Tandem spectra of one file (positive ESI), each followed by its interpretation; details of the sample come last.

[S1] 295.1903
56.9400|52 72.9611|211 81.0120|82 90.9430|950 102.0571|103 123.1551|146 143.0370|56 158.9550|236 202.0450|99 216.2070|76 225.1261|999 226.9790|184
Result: Best ion formula, uncertain: C17H27O4+. Some main peaks are unassigned, so the spectrum may be mixed. Elutes at 8.2 min.

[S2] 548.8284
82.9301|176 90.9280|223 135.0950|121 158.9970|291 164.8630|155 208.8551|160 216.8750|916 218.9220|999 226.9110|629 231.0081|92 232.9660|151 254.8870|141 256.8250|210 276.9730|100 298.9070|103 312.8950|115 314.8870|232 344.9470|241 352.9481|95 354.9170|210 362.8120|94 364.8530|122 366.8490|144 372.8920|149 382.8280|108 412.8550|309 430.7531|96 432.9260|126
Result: Likely inorganic or metal-containing ion. Elutes at 8.2 min.

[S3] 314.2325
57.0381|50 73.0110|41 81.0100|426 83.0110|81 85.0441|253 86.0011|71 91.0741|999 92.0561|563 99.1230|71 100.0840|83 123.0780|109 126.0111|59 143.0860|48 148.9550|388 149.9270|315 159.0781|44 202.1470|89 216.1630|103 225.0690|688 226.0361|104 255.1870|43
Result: Best ion formula, uncertain: C17H32NO4+. A better scan would help confirm this. Some main peaks are unassigned, so the spectrum may be mixed. Elutes at 8.2 min.

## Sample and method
Source: Homo sapiens
Mass spectrometer: Orbitrap Eclipse
Preparation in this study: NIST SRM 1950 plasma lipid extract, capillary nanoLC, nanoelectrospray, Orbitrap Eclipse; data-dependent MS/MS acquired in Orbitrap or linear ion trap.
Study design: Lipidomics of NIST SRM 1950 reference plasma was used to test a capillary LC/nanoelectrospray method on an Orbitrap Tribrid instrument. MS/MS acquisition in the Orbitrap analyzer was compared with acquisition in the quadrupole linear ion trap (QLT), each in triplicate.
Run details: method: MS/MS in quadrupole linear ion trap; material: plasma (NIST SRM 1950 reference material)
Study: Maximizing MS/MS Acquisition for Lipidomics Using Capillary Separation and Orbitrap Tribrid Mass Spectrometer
